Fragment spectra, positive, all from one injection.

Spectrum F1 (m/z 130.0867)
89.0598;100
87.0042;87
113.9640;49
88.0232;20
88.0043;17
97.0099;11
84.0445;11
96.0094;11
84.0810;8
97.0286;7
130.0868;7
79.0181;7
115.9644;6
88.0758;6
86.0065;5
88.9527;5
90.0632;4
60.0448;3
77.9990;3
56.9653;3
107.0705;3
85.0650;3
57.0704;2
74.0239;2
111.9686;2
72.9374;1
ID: Ion formula probably C6H12NO2+. Some main peaks are unassigned, so the spectrum may be mixed. Retention time: 2.5 min.

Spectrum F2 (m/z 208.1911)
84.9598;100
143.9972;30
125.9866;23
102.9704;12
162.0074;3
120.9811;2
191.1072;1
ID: Ion formula probably C10H26NO3+. This spectrum alone may not be enough to confirm it. Some main peaks are unassigned, so the spectrum may be mixed. Retention time: 2.4 min.

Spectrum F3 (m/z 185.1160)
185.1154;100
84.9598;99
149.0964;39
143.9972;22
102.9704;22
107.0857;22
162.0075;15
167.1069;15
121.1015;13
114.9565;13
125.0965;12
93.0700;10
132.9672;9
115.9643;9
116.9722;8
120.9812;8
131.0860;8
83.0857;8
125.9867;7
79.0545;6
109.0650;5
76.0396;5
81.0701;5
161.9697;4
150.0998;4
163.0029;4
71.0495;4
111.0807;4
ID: Small ions: 125.0965 C8H13O+, 121.1015 C9H13+, 109.0650 C7H9O+, 107.0857 C8H11+, 93.0700 C7H9+, 83.0857 C6H11+, 81.0701 C6H9+, 79.0545 C6H7+. Retention time: 2.4 min.

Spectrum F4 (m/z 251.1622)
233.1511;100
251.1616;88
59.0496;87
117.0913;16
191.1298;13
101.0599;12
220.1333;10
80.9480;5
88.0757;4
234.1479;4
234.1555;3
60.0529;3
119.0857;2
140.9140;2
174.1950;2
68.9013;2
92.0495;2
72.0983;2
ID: Neutral losses: H2O to 233.1511. Small ions: 117.0913 C6H13O2+, 101.0599 C5H9O2+, 59.0496 C3H7O+. Retention time: 2.5 min.

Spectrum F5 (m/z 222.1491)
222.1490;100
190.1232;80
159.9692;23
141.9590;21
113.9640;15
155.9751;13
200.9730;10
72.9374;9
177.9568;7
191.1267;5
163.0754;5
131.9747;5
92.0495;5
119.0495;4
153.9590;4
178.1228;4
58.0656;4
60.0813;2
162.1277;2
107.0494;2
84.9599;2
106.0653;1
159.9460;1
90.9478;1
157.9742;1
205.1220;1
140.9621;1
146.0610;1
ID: Ion formula probably C13H20NO2+. Another ion of the same compound would help confirm this. Retention time: 2.5 min.

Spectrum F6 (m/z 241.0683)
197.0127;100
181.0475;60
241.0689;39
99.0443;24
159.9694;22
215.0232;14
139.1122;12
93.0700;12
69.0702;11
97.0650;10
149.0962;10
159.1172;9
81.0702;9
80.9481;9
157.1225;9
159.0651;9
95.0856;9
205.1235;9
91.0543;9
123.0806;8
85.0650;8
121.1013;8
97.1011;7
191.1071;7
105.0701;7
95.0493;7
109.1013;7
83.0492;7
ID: Ion formula probably C9H14NaO6+. This scan alone may not settle the call. Retention time: 2.5 min.

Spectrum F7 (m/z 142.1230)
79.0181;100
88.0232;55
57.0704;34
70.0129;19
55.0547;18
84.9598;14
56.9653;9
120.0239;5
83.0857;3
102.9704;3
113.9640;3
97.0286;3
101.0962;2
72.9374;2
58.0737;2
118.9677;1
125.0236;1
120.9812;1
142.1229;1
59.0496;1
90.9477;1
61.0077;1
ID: Composition C8H16NO+; not identified further. Another ion of the same compound would help confirm this. Some main peaks are unassigned, so the spectrum may be mixed. Retention time: 2.4 min.

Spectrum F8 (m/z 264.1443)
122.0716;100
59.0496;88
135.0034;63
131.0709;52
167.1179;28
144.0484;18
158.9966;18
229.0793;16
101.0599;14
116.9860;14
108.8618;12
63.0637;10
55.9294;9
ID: Small ions: 167.1179 C9H15N2O+, 131.0709 C6H11O3+, 122.0716 C6H8N3+, 101.0599 C5H9O2+, 59.0496 C3H7O+. Retention time: 2.5 min.

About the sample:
Sample origin: Mus musculus
Mass spectrometer: Q Exactive
Time: 10 weeks
Material: blood plasma
Project: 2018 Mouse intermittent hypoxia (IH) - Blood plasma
Keywords: intermittent hypoxia, Blood plasma
Repository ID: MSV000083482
